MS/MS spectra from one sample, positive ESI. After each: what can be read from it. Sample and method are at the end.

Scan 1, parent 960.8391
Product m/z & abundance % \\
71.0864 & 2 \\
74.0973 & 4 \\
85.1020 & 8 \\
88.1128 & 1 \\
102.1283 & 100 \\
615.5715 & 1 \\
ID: Tentative composition C63H110NO5+. Another ion of the same compound would help confirm this. (p = 0.81) The spectrum may be mixed. tR 11.0 min. Energy setting: 40.
Peak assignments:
- m/z 102.1283 C6H16N+
- m/z 85.1020 C6H13+
- m/z 74.0973 C4H12N+

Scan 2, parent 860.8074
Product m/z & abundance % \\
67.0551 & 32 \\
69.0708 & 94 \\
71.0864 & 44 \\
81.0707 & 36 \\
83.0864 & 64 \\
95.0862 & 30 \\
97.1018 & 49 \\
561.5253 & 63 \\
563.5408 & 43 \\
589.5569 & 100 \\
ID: The ion is C55H106NO5+. Class: Glycerolipids. (p = 0.99). tR 11.2 min. Energy setting: 40.
Peak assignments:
- m/z 97.1018 C7H13+
- m/z 95.0862 C7H11+
- m/z 83.0864 C6H11+
- m/z 81.0707 C6H9+
- m/z 71.0864 C5H11+
- m/z 69.0708 C5H9+
- m/z 67.0551 C5H7+

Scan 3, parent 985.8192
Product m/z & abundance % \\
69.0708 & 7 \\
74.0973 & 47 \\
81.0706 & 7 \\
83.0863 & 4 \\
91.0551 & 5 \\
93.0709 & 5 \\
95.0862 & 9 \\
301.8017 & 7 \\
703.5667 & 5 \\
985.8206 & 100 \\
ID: Tentative composition C63H110NaO6+. tR 11.2 min. Energy setting: 40.

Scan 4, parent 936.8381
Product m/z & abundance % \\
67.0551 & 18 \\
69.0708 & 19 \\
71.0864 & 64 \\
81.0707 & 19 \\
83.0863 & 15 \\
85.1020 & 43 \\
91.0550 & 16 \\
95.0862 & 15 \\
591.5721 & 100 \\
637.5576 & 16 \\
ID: Tentative composition C61H110NO5+. (p = 0.78). tR 11.2 min. Energy setting: 40.
Peak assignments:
- m/z 637.5576 C43H73O3+
- m/z 95.0862 C7H11+
- m/z 91.0550 C7H7+
- m/z 85.1020 C6H13+
- m/z 83.0863 C6H11+
- m/z 81.0707 C6H9+
- m/z 71.0864 C5H11+
- m/z 69.0708 C5H9+
- m/z 67.0551 C5H7+

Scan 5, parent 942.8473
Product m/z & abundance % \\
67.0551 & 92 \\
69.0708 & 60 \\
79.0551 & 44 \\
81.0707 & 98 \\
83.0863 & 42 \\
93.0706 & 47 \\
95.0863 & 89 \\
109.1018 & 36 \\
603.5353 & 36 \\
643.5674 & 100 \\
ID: Tentative composition C60H112NO6+. (p = 0.81). tR 11.2 min. Energy setting: 40.
Peak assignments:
- m/z 109.1018 C8H13+
- m/z 95.0863 C7H11+
- m/z 93.0706 C7H9+
- m/z 83.0863 C6H11+
- m/z 81.0707 C6H9+
- m/z 79.0551 C6H7+
- m/z 69.0708 C5H9+
- m/z 67.0551 C5H7+

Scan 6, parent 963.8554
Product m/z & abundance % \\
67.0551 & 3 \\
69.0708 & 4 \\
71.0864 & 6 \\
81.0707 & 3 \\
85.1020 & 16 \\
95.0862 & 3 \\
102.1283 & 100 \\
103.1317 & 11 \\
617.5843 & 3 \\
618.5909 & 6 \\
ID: Low-mass fragments fit 102.1283 C6H16N+, 85.1020 C6H13+, 71.0864 C5H11+. The spectrum may be mixed. tR 11.3 min. Energy setting: 40.

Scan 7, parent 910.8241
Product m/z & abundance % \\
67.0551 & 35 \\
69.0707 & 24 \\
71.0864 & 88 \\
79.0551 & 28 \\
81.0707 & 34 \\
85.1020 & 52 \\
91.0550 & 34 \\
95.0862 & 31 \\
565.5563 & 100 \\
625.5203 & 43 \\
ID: Tentative composition C59H108NO5+. (p = 0.65). tR 11.3 min. Energy setting: 40.
Peak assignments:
- m/z 95.0862 C7H11+
- m/z 91.0550 C7H7+
- m/z 85.1020 C6H13+
- m/z 81.0707 C6H9+
- m/z 79.0551 C6H7+
- m/z 71.0864 C5H11+
- m/z 69.0707 C5H9+
- m/z 67.0551 C5H7+

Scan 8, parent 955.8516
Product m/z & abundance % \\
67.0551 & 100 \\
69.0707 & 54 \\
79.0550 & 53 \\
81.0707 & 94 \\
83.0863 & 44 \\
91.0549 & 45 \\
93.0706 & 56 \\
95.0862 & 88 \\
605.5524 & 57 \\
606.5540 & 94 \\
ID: Tentative composition C61H112NO6+. tR 11.3 min. Energy setting: 40.

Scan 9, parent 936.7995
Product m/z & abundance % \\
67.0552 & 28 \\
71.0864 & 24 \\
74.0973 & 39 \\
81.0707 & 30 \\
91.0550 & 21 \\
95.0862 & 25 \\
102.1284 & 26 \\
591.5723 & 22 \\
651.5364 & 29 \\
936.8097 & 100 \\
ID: Low-mass fragments fit 102.1284 C6H16N+, 95.0862 C7H11+, 91.0550 C7H7+, 81.0707 C6H9+, 74.0973 C4H12N+, 71.0864 C5H11+, 67.0552 C5H7+. Commonly read as 91.0550 (benzyl or tropylium), though other structures fit. tR 11.4 min. Energy setting: 40.

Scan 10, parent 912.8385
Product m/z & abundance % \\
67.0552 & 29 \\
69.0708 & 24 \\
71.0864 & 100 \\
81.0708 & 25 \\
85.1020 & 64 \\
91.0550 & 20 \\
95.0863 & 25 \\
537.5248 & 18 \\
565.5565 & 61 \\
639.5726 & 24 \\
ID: Tentative composition C59H110NO5+. (p = 0.50). tR 11.4 min. Energy setting: 40.
Peak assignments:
- m/z 95.0863 C7H11+
- m/z 91.0550 C7H7+
- m/z 85.1020 C6H13+
- m/z 81.0708 C6H9+
- m/z 71.0864 C5H11+
- m/z 69.0708 C5H9+
- m/z 67.0552 C5H7+

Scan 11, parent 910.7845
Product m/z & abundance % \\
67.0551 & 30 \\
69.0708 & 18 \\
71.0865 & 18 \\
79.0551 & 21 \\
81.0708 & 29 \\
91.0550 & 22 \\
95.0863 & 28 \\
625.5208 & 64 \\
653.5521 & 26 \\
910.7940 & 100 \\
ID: Low-mass fragments fit 95.0863 C7H11+, 91.0550 C7H7+, 81.0708 C6H9+, 79.0551 C6H7+, 69.0708 C5H9+, 67.0551 C5H7+. Commonly read as 91.0550 (benzyl or tropylium), though other structures fit. tR 11.4 min. Energy setting: 40.

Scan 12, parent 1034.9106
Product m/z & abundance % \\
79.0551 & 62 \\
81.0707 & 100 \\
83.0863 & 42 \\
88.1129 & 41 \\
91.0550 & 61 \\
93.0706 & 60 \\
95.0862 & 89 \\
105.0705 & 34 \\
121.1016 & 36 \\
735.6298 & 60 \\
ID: Tentative composition C67H120NO6+. (p = 0.80). tR 11.6 min. Energy setting: 40.
Peak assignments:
- m/z 121.1016 C9H13+
- m/z 105.0705 C8H9+
- m/z 95.0862 C7H11+
- m/z 93.0706 C7H9+
- m/z 91.0550 C7H7+
- m/z 83.0863 C6H11+
- m/z 81.0707 C6H9+
- m/z 79.0551 C6H7+

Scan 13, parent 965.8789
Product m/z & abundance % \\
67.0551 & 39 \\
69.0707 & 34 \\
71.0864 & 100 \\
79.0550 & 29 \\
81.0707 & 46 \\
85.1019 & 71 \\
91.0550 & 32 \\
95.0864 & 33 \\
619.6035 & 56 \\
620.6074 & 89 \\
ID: Low-mass fragments fit 95.0864 C7H11+, 91.0550 C7H7+, 85.1019 C6H13+, 81.0707 C6H9+, 79.0550 C6H7+, 71.0864 C5H11+, 69.0707 C5H9+, 67.0551 C5H7+. Commonly read as 91.0550 (benzyl or tropylium), though other structures fit. tR 11.6 min. Energy setting: 40.

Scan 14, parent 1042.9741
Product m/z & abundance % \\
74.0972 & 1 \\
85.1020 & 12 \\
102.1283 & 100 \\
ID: The ion is C67H128NO6+. Class: Glycerolipids. (p = 0.90). tR 11.7 min. Energy setting: 40.
Peak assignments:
- m/z 85.1020 C6H13+

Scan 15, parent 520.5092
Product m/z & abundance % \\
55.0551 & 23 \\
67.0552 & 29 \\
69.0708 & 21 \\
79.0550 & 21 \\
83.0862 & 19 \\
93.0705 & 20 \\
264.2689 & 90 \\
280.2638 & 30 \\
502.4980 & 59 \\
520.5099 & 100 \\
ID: The ion is C34H66NO2+. (p = 0.99). tR 11.7 min. Energy setting: 40.
Peak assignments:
- m/z 520.5099 C34H66NO2+ (precursor)
- m/z 93.0705 C7H9+
- m/z 83.0862 C6H11+
- m/z 79.0550 C6H7+
- m/z 69.0708 C5H9+
- m/z 67.0552 C5H7+
- m/z 55.0551 C4H7+

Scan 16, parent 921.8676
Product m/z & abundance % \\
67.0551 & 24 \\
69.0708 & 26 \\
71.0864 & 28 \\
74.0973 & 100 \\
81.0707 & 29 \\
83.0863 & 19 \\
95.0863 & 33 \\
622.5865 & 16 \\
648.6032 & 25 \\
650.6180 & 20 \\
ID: The ion is C58H114NO6+. Class: Glycerolipids. The selected precursor is its M+1 isotope peak. (p = 0.95). tR 11.8 min. Energy setting: 40.

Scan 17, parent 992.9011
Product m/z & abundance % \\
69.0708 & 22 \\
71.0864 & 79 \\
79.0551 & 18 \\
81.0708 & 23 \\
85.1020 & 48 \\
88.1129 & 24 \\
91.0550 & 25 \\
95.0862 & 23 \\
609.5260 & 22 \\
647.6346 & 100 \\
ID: Tentative composition C65H118NO5+. (p = 0.59). tR 11.9 min. Energy setting: 40.
Peak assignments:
- m/z 609.5260 C41H69O3+
- m/z 95.0862 C7H11+
- m/z 91.0550 C7H7+
- m/z 85.1020 C6H13+
- m/z 81.0708 C6H9+
- m/z 79.0551 C6H7+
- m/z 71.0864 C5H11+
- m/z 69.0708 C5H9+

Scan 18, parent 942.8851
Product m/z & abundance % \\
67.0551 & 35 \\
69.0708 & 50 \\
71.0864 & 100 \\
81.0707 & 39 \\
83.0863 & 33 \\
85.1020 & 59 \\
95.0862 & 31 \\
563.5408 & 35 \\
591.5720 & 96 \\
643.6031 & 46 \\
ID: C61H116NO5+; most likely C61H112O5 as [M+NH4]+. No structure assigned. (p = 0.72). tR 11.9 min. Energy setting: 40.
Peak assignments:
- m/z 95.0862 C7H11+
- m/z 85.1020 C6H13+
- m/z 83.0863 C6H11+
- m/z 81.0707 C6H9+
- m/z 71.0864 C5H11+
- m/z 69.0708 C5H9+
- m/z 67.0551 C5H7+

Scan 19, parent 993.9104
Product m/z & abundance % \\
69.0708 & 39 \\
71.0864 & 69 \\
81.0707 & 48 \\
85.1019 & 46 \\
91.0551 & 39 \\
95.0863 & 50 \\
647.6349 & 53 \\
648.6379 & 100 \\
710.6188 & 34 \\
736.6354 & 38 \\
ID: Low-mass fragments fit 95.0863 C7H11+, 91.0551 C7H7+, 85.1019 C6H13+, 81.0707 C6H9+, 71.0864 C5H11+, 69.0708 C5H9+. Commonly read as 91.0551 (benzyl or tropylium), though other structures fit. tR 11.9 min. Energy setting: 40.

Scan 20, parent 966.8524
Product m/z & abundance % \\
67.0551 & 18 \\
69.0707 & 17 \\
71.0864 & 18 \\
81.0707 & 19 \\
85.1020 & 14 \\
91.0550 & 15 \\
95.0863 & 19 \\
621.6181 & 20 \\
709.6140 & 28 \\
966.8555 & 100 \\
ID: Tentative composition C61H114NaO6+. tR 11.9 min. Energy setting: 40.

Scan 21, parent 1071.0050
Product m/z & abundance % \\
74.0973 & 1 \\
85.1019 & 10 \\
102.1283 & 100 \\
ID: Tentative composition C69H132NO6+. (p = 0.77). tR 12.0 min. Energy setting: 40.
Peak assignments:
- m/z 85.1019 C6H13+

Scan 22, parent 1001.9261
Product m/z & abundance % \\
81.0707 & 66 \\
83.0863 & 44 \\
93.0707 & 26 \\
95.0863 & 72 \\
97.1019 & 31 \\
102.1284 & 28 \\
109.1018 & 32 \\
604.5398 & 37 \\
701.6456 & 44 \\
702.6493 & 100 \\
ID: Tentative composition C63H121N2O6+. Another ion of the same compound would help confirm this. (p = 0.69). tR 12.0 min. Energy setting: 40.
Peak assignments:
- m/z 701.6456 C41H85N2O6+
- m/z 109.1018 C8H13+
- m/z 102.1284 C6H16N+
- m/z 97.1019 C7H13+
- m/z 95.0863 C7H11+
- m/z 93.0707 C7H9+
- m/z 83.0863 C6H11+
- m/z 81.0707 C6H9+

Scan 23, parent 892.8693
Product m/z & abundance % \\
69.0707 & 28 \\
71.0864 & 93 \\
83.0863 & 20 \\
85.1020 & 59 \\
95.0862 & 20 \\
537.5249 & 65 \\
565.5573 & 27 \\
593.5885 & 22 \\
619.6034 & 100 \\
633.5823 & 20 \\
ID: The ion is C57H114NO5+. Class: Glycerolipids. (p = 0.99). tR 12.0 min. Energy setting: 40.
Peak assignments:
- m/z 565.5573 C37H73O3+
- m/z 95.0862 C7H11+
- m/z 85.1020 C6H13+
- m/z 83.0863 C6H11+
- m/z 71.0864 C5H11+
- m/z 69.0707 C5H9+

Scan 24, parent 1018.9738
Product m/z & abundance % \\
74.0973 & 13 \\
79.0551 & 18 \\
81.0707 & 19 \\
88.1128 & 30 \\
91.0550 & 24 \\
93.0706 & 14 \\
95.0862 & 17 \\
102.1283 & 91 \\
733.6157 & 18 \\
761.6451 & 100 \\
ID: Tentative composition C65H128NO6+. (p = 0.77). tR 12.0 min. Energy setting: 40.
Peak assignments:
- m/z 95.0862 C7H11+
- m/z 93.0706 C7H9+
- m/z 91.0550 C7H7+
- m/z 81.0707 C6H9+
- m/z 79.0551 C6H7+

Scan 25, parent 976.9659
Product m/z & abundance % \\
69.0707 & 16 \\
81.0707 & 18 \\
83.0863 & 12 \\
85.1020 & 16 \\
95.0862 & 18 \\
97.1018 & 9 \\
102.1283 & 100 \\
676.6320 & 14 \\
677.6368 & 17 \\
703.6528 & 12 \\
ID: Low-mass fragments fit 102.1283 C6H16N+, 97.1018 C7H13+, 95.0862 C7H11+, 85.1020 C6H13+, 83.0863 C6H11+, 81.0707 C6H9+, 69.0707 C5H9+. The spectrum may be mixed. tR 12.0 min. Energy setting: 40.

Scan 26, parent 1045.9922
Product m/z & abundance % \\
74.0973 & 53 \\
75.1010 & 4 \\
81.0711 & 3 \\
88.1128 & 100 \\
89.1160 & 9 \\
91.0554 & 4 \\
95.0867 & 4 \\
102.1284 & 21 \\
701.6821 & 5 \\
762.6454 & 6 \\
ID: Tentative composition C67H130NO6+. The selected precursor is its M+1 isotope peak. (p = 0.70). tR 12.0 min. Energy setting: 40.

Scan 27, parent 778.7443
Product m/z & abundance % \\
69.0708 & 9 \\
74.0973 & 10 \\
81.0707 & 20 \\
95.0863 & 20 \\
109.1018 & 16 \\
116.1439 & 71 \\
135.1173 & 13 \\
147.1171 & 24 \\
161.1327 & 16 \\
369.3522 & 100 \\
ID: The ion is C53H96NO2+. Class: Steroids and steroid derivatives. (p = 1.00). tR 12.1 min. Energy setting: 40.
Peak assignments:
- m/z 161.1327 C12H17+
- m/z 147.1171 C11H15+
- m/z 135.1173 C10H15+
- m/z 109.1018 C8H13+
- m/z 95.0863 C7H11+
- m/z 81.0707 C6H9+
- m/z 69.0708 C5H9+

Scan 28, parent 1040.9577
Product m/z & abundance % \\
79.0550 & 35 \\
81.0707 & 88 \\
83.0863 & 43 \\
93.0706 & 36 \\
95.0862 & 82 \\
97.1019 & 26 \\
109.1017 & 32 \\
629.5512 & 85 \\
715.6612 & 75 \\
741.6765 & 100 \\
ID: The ion is C67H126NO6+. Class: Glycerolipids. (p = 0.97). tR 12.1 min. Energy setting: 40.
Peak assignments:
- m/z 109.1017 C8H13+
- m/z 97.1019 C7H13+
- m/z 95.0862 C7H11+
- m/z 93.0706 C7H9+
- m/z 83.0863 C6H11+
- m/z 81.0707 C6H9+
- m/z 79.0550 C6H7+

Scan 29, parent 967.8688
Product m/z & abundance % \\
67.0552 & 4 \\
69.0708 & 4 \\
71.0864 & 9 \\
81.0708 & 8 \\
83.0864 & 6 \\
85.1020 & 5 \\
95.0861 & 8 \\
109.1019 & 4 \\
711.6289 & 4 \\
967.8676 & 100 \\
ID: Tentative composition C61H116NaO6+. tR 12.1 min. Energy setting: 40.
Peak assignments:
- m/z 967.8676 C61H116NaO6+ (precursor)
- m/z 711.6289 C45H84NaO4+
- m/z 109.1019 C8H13+
- m/z 95.0861 C7H11+
- m/z 85.1020 C6H13+
- m/z 83.0864 C6H11+
- m/z 81.0708 C6H9+
- m/z 71.0864 C5H11+
- m/z 69.0708 C5H9+
- m/z 67.0552 C5H7+

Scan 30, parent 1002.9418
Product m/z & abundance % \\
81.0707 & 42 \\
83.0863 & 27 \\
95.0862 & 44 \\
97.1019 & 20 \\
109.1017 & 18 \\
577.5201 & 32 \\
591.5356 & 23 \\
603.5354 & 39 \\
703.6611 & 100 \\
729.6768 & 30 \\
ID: The ion is C64H124NO6+. tR 12.1 min. Energy setting: 40.

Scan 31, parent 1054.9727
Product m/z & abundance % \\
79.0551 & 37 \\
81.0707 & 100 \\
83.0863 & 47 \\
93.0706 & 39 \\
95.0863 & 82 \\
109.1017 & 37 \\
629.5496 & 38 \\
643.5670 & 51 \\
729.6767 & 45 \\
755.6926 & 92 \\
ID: Low-mass fragments fit 109.1017 C8H13+, 95.0863 C7H11+, 93.0706 C7H9+, 83.0863 C6H11+, 81.0707 C6H9+, 79.0551 C6H7+. tR 12.1 min. Energy setting: 40.

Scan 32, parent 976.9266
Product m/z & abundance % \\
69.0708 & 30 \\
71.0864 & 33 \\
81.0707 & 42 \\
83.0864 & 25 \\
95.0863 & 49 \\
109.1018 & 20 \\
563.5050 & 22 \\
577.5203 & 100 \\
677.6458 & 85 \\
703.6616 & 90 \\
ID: The ion is C62H122NO6+. tR 12.1 min. Energy setting: 40.

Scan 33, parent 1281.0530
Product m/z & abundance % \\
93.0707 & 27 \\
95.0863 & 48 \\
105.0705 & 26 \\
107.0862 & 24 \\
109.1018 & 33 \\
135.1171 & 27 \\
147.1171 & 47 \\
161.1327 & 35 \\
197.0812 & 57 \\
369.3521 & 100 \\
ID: Low-mass fragments fit 109.1018 C8H13+, 107.0862 C8H11+, 105.0705 C8H9+, 95.0863 C7H11+, 93.0707 C7H9+. tR 12.1 min. Energy setting: 40.

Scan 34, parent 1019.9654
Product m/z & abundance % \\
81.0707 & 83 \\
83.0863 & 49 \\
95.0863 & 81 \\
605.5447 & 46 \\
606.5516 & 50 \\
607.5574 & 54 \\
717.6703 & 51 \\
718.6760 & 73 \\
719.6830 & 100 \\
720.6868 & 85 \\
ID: Tentative composition C64H127N2O6+. Another ion of the same compound would help confirm this. (p = 0.83). tR 12.1 min. Energy setting: 40.
Peak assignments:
- m/z 718.6760 C46H88NO4+
- m/z 95.0863 C7H11+
- m/z 83.0863 C6H11+
- m/z 81.0707 C6H9+

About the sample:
Species: Homo sapiens; Rickettsia parkeri
Mass spectrometer: Thermo Q Exactive HF hybrid Orbitrap
Time: 4 days
Treatment: Rickettsia parkeri infection
Material: A549 cells
Strain: A549
Dataset: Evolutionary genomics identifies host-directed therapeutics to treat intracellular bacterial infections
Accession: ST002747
